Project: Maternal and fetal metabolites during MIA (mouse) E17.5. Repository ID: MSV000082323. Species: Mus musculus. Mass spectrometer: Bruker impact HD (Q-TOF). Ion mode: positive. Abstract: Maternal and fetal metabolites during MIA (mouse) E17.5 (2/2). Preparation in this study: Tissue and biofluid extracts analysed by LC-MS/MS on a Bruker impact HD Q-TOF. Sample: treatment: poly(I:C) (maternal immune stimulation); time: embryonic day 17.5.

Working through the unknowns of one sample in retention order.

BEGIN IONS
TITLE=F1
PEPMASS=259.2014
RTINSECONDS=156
84.0816 7 C5H10N+
86.0969 78 C5H12N+
101.0738 5
120.0790 7
146.1176 45 C7H16NO2+
183.0166 5
199.1753 7
213.1682 5
214.1065 5
229.1633 6
231.0629 5
241.1596 5
250.1080 8
259.2019 100 C13H27N2O3+ precursor
END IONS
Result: Likely formula C13H26N2O3 ([M+H]+, ion C13H27N2O3+). Likely class: Carboxylic acids and derivatives. Estimated probability 0.89.
Possible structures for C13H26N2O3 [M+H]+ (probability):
  Leu-leu-ome, COC(=O)C(CC(C)C)NC(=O)C(N)CC(C)C: 0.11
  methyl 2-(3-isopentylureido)-3-methylpentanoate, CCC(C)C(NC(=O)NCCC(C)C)C(=O)OC: 0.05
  CCC(C)C(NC(=O)C(N)CC(C)C)C(=O)OC (in silico): 0.04
  none of these: 0.80

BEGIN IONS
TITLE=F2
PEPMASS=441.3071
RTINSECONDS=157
86.0945 11
120.0825 10
185.1632 7
187.1485 6 C14H19+
199.1796 5 C11H23N2O+
213.1595 10 C11H21N2O2+
215.1356 6
217.1540 6 C10H21N2O3+
227.1757 7 C12H23N2O2+
229.1550 100 C11H21N2O3+
230.1586 15
231.1679 8
439.2161 5
441.3094 11 C22H41N4O5+ precursor
END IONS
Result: Likely formula C22H40N4O5 ([M+H]+, ion C22H41N4O5+). Estimated probability 0.83.

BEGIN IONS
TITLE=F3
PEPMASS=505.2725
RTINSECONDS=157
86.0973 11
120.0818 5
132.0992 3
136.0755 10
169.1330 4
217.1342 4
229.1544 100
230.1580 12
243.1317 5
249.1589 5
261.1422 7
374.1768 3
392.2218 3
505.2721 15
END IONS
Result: Small ions: 120.0818 C8H10N+, 86.0973 C5H12N+.

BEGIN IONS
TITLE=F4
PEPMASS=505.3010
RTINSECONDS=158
86.0966 12 C5H12N+
116.0729 2
118.0685 2
136.0761 16 C8H10NO+
183.1522 3
215.1408 2
217.1345 3
229.1540 100 C11H21N2O3+
230.1574 12
242.1470 3
249.1584 4 C14H21N2O2+
277.1562 3
392.2213 2
505.2979 14 C26H41N4O6+ precursor
END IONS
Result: [M+H]+ of C26H40N4O6; a weak lead is CCC(C)C(NC(=O)C1CCCN1C(=O)C(NC(=O)C(N)Cc1ccc(O)cc1)C(C)CC)C(=O)O or something close to it. Estimated probability 0.52.
Possible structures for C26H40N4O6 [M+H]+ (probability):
  CCC(C)C(NC(=O)C1CCCN1C(=O)C(NC(=O)C(N)Cc1ccc(O)cc1)C(C)CC)C(=O)O: 0.38
  CCC(C)C(NC(=O)C1CCCN1C(=O)C(CC(C)C)NC(=O)C(N)Cc1ccc(O)cc1)C(=O)O (in silico): 0.03
  CCC(C)C(NC(=O)C(N)Cc1ccc(O)cc1)C(=O)N1CCCC1C(=O)NC(CC(C)C)C(=O)O (in silico): 0.03
  none of these: 0.56

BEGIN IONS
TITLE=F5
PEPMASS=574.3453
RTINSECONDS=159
86.0955 38 C5H12N+
120.0803 21 C8H10N+
159.0903 15
186.0914 13 C12H12NO+
199.1787 15
201.1242 15 C9H17N2O3+
215.1402 20 C10H19N2O3+
227.1738 15
229.1201 15 C10H17N2O4+
342.2010 33
348.1759 11 C14H26N3O7+
443.2463 14
455.2949 18 C20H43N2O9+
574.3433 100 C26H48N5O9+ precursor
END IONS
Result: Ion formula probably C26H48N5O9+. Estimated probability 0.58.
Possible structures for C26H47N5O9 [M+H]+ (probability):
  CC(C)CC(N)C(=O)NC(CCC(=O)O)C(=O)NC(CO)C(=O)NC(CC(C)C)C(=O)NC(CC(C)C)C(=O)O: 0.07
  CCC(C)C(NC(=O)C(CC(C)C)NC(=O)C(N)CC(=O)O)C(=O)NC(CC(=O)O)C(=O)NC(CO)CC(C)C: 0.07
  CCC(C)C(NC(=O)C(N)CC(C)C)C(=O)NC(CC(=O)O)C(=O)NC(C(=O)NC(C(=O)O)C(C)O)C(C)CC (in silico): 0.04
  CCC(C)C(N)C(=O)NC(C(=O)NC(CC(=O)O)C(=O)NC(C(=O)NC(CC(C)C)C(=O)O)C(C)O)C(C)CC (in silico): 0.03
  none of these: 0.79

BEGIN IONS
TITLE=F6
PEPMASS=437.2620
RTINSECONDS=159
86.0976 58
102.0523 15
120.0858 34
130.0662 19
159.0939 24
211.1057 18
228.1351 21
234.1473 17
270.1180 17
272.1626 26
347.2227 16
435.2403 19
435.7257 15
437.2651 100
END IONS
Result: Small ions: 130.0662 C9H8N+, 86.0976 C5H12N+. Possible markers: 130.0662 (indole methylene), 86.0976 (leucine or isoleucine immonium).

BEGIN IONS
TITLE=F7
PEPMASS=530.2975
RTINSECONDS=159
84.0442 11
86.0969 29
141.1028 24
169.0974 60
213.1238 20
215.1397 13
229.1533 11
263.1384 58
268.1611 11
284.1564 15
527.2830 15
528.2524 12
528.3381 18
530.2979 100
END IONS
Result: Small ions: 86.0969 C5H12N+, 84.0442 C4H6NO+. Possible markers: 86.0969 (leucine or isoleucine immonium), 84.0442 (glutamate or glutamine fragment).

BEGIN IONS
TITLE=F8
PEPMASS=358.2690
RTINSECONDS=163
86.0966 82 C5H12N+
87.1010 12
120.0816 12 C8H10N+
132.1035 11
199.1796 57 C11H23N2O+
219.0631 8
227.1754 100 C12H23N2O2+
228.1764 13
245.1876 32 C12H25N2O3+
316.1262 8
341.1050 9
356.1203 8
356.2211 10
358.2687 49 C18H36N3O4+ precursor
END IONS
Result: Likely formula C18H35N3O4 ([M+H]+, ion C18H36N3O4+). Estimated probability 0.95.
Possible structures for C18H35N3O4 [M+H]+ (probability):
  Leu-leu-leu, CC(C)CC(N)C(=O)NC(CC(C)C)C(=O)NC(CC(C)C)C(=O)O: 0.14
  Ile-Ile-Ile, CCC(C)C(N)C(=O)NC(C(=O)NC(C(=O)O)C(C)CC)C(C)CC: 0.04
  Ile-Leu-Leu, CCC(C)C(N)C(=O)NC(CC(C)C)C(=O)NC(CC(C)C)C(=O)O: 0.03
  Leu-Ile-Leu, CCC(C)C(NC(=O)C(N)CC(C)C)C(=O)NC(CC(C)C)C(=O)O: 0.03
  none of these: 0.76

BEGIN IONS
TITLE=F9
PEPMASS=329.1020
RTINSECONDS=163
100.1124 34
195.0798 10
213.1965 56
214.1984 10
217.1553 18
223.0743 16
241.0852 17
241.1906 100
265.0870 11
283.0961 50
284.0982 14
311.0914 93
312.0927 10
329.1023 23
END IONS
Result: Likely formula C18H16O6 ([M+H]+, ion C18H17O6+). Much of the strong signal is not assigned to this ion.

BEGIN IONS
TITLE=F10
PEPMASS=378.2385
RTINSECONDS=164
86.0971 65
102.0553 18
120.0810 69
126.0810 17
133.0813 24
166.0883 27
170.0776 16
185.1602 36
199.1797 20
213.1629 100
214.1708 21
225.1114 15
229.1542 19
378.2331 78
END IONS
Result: Small ions: 120.0810 C8H10N+, 102.0553 C4H8NO2+, 86.0971 C5H12N+. Possible markers: 120.0810 (phenylalanine immonium), 86.0971 (leucine or isoleucine immonium). Ranked ion formulas (unconfirmed): C20H32N3O4+, score 0.13.

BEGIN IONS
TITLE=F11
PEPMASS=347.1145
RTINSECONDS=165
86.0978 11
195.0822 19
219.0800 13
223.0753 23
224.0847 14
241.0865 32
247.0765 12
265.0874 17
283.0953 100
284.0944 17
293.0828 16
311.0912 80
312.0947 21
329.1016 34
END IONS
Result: Losses from the precursor: 3 H2O to 293.0828. Ranked ion formulas (unconfirmed): C19H15N4O3+, score 0.64. If right, neutral C19H14N4O3, [M+H]+. Under C19H15N4O3+: peaks explained: 329.1016 C19H13N4O2+, 311.0912 C19H11N4O+, 265.0874 C17H13O3+, 247.0765 C17H11O2+, 241.0865 C15H13O3+, 223.0753 C15H11O2+, 219.0800 C16H11O+, 195.0822 C14H11O+.

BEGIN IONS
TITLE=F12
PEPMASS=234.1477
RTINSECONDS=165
151.1089 15
162.0571 6
172.0701 7
173.0822 18
176.9402 7
179.1077 9 C11H15O2+
187.1102 6
193.0332 6
201.1136 51
215.1252 24
216.1376 100 C14H18NO+
219.0834 7
232.2705 9
234.1503 26 C14H20NO2+ precursor
END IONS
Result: The ion is C14H20NO2+. This scan alone may not settle the call. Estimated probability 0.93.

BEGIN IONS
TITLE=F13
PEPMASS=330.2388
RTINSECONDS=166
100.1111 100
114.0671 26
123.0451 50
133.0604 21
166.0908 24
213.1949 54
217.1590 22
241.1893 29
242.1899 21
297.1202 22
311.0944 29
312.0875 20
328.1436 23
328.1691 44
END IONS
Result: Ion formula probably C16H32N3O4+. This spectrum alone may not be enough to confirm it.

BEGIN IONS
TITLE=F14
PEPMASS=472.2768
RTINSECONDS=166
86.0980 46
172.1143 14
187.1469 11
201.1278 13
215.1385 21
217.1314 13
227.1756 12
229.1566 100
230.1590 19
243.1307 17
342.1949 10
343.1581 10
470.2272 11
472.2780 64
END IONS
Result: Unknown.

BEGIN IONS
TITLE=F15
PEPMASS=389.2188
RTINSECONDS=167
86.0969 29 C5H12N+
120.0818 35 C8H10N+
130.0631 17
132.0822 26 C9H10N+
158.0976 39 C11H12N+
159.0916 100 C10H11N2+
160.0773 16
170.0599 53 C11H8NO+
213.1029 31 C13H13N2O+
230.1273 20 C13H16N3O+
258.1234 40 C14H16N3O2+
308.1989 16
387.1837 16
389.2222 68 C20H29N4O4+ precursor
END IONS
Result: Likely formula C20H28N4O4 ([M+H]+, ion C20H29N4O4+). Estimated probability 0.75.
Possible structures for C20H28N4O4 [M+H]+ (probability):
  CC(C)CC(NC(=O)C(C)NC(=O)C(N)Cc1c[nH]c2ccccc12)C(=O)O: 0.20
  CCC(C)C(NC(=O)C(C)NC(=O)C(N)Cc1c[nH]c2ccccc12)C(=O)O: 0.11
  CC(C)CC(NC(=O)C(Cc1c[nH]c2ccccc12)NC(=O)C(C)N)C(=O)O: 0.06
  CC(C)CC(NC(=O)C(N)Cc1c[nH]c2ccccc12)C(=O)NC(C)C(=O)O: 0.06
  CCC(C)C(NC(=O)C(Cc1c[nH]c2ccccc12)NC(=O)C(C)N)C(=O)O: 0.03
  none of these: 0.54

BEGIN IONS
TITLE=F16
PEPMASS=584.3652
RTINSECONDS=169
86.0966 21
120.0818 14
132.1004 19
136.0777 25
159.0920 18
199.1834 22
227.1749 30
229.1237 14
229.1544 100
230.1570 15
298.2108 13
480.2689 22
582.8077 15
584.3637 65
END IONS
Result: Small ions: 120.0818 C8H10N+, 86.0966 C5H12N+. Possible markers: 86.0966 (leucine or isoleucine immonium).

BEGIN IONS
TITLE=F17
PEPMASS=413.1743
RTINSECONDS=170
86.0968 14 C5H12N+
120.0798 35 C8H10N+
132.0477 10 C5H10NOS+
136.0767 13 C8H10NO+
149.0731 28 C5H13N2OS+
157.1330 8 C8H17N2O+
177.1043 7
206.0833 22 C8H16NO3S+
283.1100 100
284.1106 17
285.1049 7 C16H17N2OS+
395.1603 33
396.1680 8
411.2843 7
END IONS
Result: Likely formula C19H28N2O6S ([M+H]+, ion C19H29N2O6S+). Estimated probability 0.90.
Possible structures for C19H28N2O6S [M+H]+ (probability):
  CC(C)(CO)C(O)C(=O)NCCC(=O)NCCSC(=O)Cc1ccc(O)cc1 (in silico): 0.19
  none of these: 0.81

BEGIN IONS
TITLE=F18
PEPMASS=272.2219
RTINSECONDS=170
117.0712 11 C9H9+
133.0320 11
139.0933 15
147.1180 13 C11H15+
194.0997 13
204.1697 11
222.1863 12 C14H24NO+
225.1179 12
230.2169 10
231.0131 10
254.2130 90 C15H28NO2+
255.2107 18
258.1066 12
272.2226 100 C15H30NO3+ precursor
END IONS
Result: Likely formula C15H29NO3 ([M+H]+, ion C15H30NO3+). Estimated probability 0.73.

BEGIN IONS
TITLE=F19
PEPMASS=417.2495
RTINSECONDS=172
86.0967 100 C5H12N+
120.0796 37 C8H10N+
130.0639 28 C9H8N+
143.1178 23 C7H15N2O+
185.1660 50 C10H21N2O+
188.0698 41 C11H10NO2+
199.1788 41
205.0977 71 C11H13N2O2+
213.1574 47
284.2210 23
318.1809 24 C17H24N3O3+
415.2467 34
415.2853 39
417.2508 80 C22H33N4O4+ precursor
END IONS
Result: Ion formula probably C22H33N4O4+. Estimated probability 0.65.
Possible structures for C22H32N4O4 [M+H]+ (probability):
  CCC(C)C(NC(=O)C(N)C(C)C)C(=O)NC(Cc1c[nH]c2ccccc12)C(=O)O: 0.14
  CCC(C)C(N)C(=O)NC(C(=O)NC(Cc1c[nH]c2ccccc12)C(=O)O)C(C)C: 0.10
  CC(C)CC(N)C(=O)NC(C(=O)NC(Cc1c[nH]c2ccccc12)C(=O)O)C(C)C: 0.09
  CCCC(NC(=O)C(N)C(C)CC)C(=O)NC(Cc1c[nH]c2ccccc12)C(=O)O (in silico): 0.05
  none of these: 0.62

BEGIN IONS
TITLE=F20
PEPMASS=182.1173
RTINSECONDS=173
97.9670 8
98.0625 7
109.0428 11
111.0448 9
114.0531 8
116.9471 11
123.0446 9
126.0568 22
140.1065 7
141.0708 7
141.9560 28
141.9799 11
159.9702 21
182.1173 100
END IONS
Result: Ion formula probably C10H16NO2+. Much of the strong signal is not assigned to this ion.

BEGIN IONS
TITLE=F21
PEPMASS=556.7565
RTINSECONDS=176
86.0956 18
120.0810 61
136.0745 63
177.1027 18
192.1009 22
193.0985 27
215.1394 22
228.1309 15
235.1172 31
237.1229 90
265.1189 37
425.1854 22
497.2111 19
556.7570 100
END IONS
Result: Small ions: 120.0810 C8H10N+, 86.0956 C5H12N+. Possible markers: 120.0810 (phenylalanine immonium), 86.0956 (leucine or isoleucine immonium).

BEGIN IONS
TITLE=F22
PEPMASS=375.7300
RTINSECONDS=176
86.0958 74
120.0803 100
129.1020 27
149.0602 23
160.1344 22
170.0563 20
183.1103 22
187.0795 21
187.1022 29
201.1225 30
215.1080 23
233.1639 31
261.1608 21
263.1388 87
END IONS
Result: Small ions: 160.1344 C8H18NO2+, 86.0958 C5H12N+. Possible markers: 86.0958 (leucine or isoleucine immonium).

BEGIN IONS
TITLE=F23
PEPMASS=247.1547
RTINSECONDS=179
95.0875 10
147.1177 41 C11H15+
149.0105 10
175.1110 19 C12H15O+
183.1390 10 C11H19O2+
187.1418 10
193.1248 27
205.7961 12
211.1357 27
223.7766 11
228.0698 10
229.1433 100 C12H21O4+
230.1515 12
238.1404 14
END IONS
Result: Ion formula probably C12H23O5+. Estimated probability 0.84.

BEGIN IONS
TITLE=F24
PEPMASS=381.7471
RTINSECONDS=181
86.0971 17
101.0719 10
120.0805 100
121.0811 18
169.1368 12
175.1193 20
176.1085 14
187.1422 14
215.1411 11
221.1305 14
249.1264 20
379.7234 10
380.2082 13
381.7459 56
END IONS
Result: Small ions: 101.0719 C4H9N2O+, 86.0971 C5H12N+. Possible markers: 86.0971 (leucine or isoleucine immonium).

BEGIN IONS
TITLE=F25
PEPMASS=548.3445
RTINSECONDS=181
86.0975 48 C5H12N+
116.0739 22
120.0830 58
136.0749 25 C8H10NO+
185.1633 58
213.1592 100 C11H21N2O2+
219.1476 26
237.1242 23 C12H17N2O3+
247.1406 20 C9H19N4O4+
312.2288 29 C16H30N3O3+
459.3004 22
545.2968 23
546.3081 21
548.3462 78 C28H46N5O6+ precursor
END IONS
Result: Ion formula probably C28H46N5O6+. Estimated probability 0.58.

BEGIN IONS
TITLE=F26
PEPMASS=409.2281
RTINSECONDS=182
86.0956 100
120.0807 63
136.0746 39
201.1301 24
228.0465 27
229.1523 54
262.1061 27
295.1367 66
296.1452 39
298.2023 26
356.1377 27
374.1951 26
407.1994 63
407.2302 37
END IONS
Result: Small ions: 120.0807 C8H10N+, 86.0956 C5H12N+. Possible markers: 120.0807 (phenylalanine immonium), 86.0956 (leucine or isoleucine immonium).

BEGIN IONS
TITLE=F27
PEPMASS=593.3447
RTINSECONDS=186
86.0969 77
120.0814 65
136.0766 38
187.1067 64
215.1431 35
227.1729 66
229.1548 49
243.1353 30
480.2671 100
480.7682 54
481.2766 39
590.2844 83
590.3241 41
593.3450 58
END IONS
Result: Small ions: 136.0766 C8H10NO+, 120.0814 C8H10N+, 86.0969 C5H12N+. Possible markers: 136.0766 (tyrosine immonium), 120.0814 (phenylalanine immonium), 86.0969 (leucine or isoleucine immonium).

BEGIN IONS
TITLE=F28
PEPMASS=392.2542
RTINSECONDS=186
86.0978 58 C5H12N+
120.0812 78 C8H10N+
121.0854 16
132.0828 28
132.1049 16
147.0827 13
159.1110 16
233.1648 50 C14H21N2O+
258.1195 19
261.1624 100 C20H21+
374.1773 14
377.2705 14
390.6938 14
392.2576 56 C21H34N3O4+ precursor
END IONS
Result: Likely formula C21H33N3O4 ([M+H]+, ion C21H34N3O4+). Estimated probability 0.82.
Possible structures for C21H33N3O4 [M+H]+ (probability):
  Phe-Leu-Leu, CC(C)CC(NC(=O)C(CC(C)C)NC(=O)C(N)Cc1ccccc1)C(=O)O: 0.15
  Phe-Ile-Leu, CCC(C)C(NC(=O)C(N)Cc1ccccc1)C(=O)NC(CC(C)C)C(=O)O: 0.14
  Leu-Phe-Leu, CC(C)CC(N)C(=O)NC(Cc1ccccc1)C(=O)NC(CC(C)C)C(=O)O: 0.06
  Phe-Leu-Ile, CCC(C)C(NC(=O)C(CC(C)C)NC(=O)C(N)Cc1ccccc1)C(=O)O: 0.05
  Phe-Ile-Ile, CCC(C)C(NC(=O)C(NC(=O)C(N)Cc1ccccc1)C(C)CC)C(=O)O: 0.04
  none of these: 0.56

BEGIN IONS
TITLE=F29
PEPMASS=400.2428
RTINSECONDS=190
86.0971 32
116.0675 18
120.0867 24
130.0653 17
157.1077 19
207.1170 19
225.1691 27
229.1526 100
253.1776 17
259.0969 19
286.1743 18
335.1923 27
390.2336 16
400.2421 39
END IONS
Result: Small ions: 130.0653 C9H8N+, 86.0971 C5H12N+. Possible markers: 130.0653 (indole methylene), 86.0971 (leucine or isoleucine immonium).
